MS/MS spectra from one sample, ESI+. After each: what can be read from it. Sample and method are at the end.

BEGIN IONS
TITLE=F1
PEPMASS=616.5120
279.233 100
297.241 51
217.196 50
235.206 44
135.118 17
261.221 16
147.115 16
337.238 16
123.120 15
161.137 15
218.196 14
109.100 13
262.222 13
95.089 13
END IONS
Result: Ion formula probably C35H70NO7+. It comes off at 8.5 min.
Peaks: 337.238 C20H33O4+; 279.233 C18H31O2+; 261.221 C18H29O+; 235.206 C16H27O+; 217.196 C16H25+

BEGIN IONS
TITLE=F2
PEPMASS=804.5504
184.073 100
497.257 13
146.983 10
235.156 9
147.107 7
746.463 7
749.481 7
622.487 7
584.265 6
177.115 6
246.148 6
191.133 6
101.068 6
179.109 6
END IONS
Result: Likely formula C46H78NO8P ([M+H]+, ion C46H79NO8P+). Class: Glycerophospholipids. (p = 0.79). It comes off at 8.6 min.
Peaks: 246.148 C15H20NO2+; 184.073 C5H15NO4P+

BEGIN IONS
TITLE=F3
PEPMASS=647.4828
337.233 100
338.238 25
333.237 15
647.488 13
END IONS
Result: Ion formula probably C37H68NaO7+. This ion alone may not settle the call. It comes off at 8.8 min.

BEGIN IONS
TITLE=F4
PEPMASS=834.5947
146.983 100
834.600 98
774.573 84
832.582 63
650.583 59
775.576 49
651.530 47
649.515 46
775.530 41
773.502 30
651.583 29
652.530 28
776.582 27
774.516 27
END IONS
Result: Ion formula probably C46H86NNaO8P+. It comes off at 8.8 min.

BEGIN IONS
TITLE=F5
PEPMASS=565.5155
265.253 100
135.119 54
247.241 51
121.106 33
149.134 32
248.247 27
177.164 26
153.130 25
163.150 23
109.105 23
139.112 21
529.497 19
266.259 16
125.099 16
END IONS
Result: Composition C36H69O4+; not identified further. A better scan would help confirm this. It comes off at 8.9 min.

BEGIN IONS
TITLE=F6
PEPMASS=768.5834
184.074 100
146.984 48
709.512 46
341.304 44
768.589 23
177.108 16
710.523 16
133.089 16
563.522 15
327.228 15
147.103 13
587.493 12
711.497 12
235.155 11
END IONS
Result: Ion formula probably C44H83NO7P+. A better scan would help confirm this. (p = 0.70). It comes off at 8.9 min.
Peaks: 768.589 C44H83NO7P+ (precursor); 710.523 C41H75O7P+•; 587.493 C37H65NO4+•; 184.074 C5H15NO4P+; 146.984 C4H4O4P+

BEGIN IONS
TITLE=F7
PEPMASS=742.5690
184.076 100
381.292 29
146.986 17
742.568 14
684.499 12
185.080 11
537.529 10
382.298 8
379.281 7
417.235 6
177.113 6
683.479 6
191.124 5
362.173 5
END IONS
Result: Likely formula C42H80NO7P ([M+H]+, ion C42H81NO7P+). Class: Glycerophospholipids. (p = 0.76). It comes off at 8.9 min.
Peaks: 742.568 C42H81NO7P+ (precursor); 684.499 C38H71NO7P+ (C4H10 lost); 362.173 C16H29NO6P+; 184.076 C12H10NO+

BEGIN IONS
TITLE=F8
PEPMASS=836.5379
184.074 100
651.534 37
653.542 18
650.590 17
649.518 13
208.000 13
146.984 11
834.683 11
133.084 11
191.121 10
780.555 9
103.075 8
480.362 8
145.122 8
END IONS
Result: Likely formula C46H78NO10P ([M+H]+, ion C46H79NO10P+). Class: Glycerophospholipids. (p = 0.86). It comes off at 9.3 min.
Peaks: 780.555 C44H79NO8P+ (C2O2 lost); 650.590 C44H76NO2+ (C2H3O8P lost); 480.362 C28H51NO3P+; 208.000 C5H7NO6P+; 184.074 C5H15NO4P+; 146.984 C4H4O4P+; 145.122 C8H17O2+; 103.075 C5H11O2+

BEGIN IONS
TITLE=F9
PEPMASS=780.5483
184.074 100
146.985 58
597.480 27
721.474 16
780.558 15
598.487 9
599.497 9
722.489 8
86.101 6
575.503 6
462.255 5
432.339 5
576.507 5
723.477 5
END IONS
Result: Ion formula probably C42H80NNaO8P+. Class: Glycerophospholipids. (p = 0.62). It comes off at 9.4 min.
Peaks: 780.558 C42H80NNaO8P+ (precursor); 146.985 C4H4O4P+

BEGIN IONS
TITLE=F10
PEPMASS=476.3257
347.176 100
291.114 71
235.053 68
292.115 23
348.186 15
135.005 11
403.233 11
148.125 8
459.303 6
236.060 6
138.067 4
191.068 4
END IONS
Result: Ion formula probably C28H47NO3P+. Class: Benzene and substituted derivatives. (p = 0.81). It comes off at 9.6 min.
Peaks: 459.303 C28H44O3P+ (NH3 lost); 348.186 C20H29O3P+•; 291.114 C16H20O3P+ (C12H27N lost); 235.053 C12H12O3P+

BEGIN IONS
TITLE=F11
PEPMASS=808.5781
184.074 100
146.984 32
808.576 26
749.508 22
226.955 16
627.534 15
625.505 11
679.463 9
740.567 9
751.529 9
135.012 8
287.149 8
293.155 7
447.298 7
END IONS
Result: Likely formula C46H82NO8P ([M+H]+, ion C46H83NO8P+). Class: Glycerophospholipids. (p = 0.76). It comes off at 10.1 min.
Peaks: 751.529 C43H76O8P+ (C3H7N lost); 627.534 C41H71O4+ (C5H12NO4P lost); 293.155 C20H21O2+; 184.074 C5H15NO4P+; 146.984 C4H4O4P+

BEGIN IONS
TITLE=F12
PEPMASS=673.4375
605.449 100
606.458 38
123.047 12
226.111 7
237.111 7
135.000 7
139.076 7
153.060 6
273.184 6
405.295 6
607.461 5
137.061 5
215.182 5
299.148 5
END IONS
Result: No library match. Formula: undetermined. Low-mass fragments fit 139.076 C8H11O2+, 137.061 C8H9O2+. It comes off at 11.5 min.

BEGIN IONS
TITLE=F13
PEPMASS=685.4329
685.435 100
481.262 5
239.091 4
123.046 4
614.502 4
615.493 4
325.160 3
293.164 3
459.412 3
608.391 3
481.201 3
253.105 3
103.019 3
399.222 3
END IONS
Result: Ion formula probably C42H63NaO4P+. This ion alone may not settle the call. It comes off at 11.9 min.

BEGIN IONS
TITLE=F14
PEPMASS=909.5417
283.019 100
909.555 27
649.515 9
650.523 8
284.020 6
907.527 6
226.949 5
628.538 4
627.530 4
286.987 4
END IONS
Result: Tentatively the lipid PI 38:4 (C47H83O13P, [M+Na]+). (p = 0.52). It comes off at 13.2 min.
Peaks: 909.555 C47H83NaO13P+ (precursor); 283.019 C6H13NaO9P+

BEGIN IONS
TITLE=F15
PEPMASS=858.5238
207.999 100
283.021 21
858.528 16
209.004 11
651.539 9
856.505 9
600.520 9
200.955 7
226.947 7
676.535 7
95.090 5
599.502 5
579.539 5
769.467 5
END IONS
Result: Tentatively the lipid PS 40:6 (C46H78NO10P, [M+Na]+). A better scan would help confirm this. (p = 0.70). It comes off at 13.2 min.
Peaks: 858.528 C46H78NNaO10P+ (precursor); 600.520 C35H70NO6+; 207.999 C3H8NNaO6P+

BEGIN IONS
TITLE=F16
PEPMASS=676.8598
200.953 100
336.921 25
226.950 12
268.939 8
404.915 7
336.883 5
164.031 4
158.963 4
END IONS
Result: Likely inorganic or metal-containing ion. (p = 0.80). It comes off at 13.2 min.

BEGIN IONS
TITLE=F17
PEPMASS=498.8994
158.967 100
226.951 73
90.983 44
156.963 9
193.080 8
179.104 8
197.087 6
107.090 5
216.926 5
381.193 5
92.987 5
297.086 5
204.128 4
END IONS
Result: Likely inorganic or metal-containing ion. A better scan would help confirm this. (p = 0.78). It comes off at 13.3 min.

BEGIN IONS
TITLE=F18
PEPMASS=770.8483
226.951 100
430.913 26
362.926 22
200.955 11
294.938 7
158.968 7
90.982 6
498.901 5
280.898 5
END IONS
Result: Reads as salt cluster ion (C11H7O18F6Na10+). A better scan would help confirm this. (p = 0.88). It comes off at 13.3 min.

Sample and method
Source: Mus musculus
Acquired on: maXis 4G
Study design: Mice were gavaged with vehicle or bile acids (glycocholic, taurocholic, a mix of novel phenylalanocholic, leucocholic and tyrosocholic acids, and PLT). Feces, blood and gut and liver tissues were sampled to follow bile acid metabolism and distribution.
Treatment: glycocholic acid gavage
Extract: methanol-water (7:3)
Material: ileum
Title: Bile acids gavage experiment
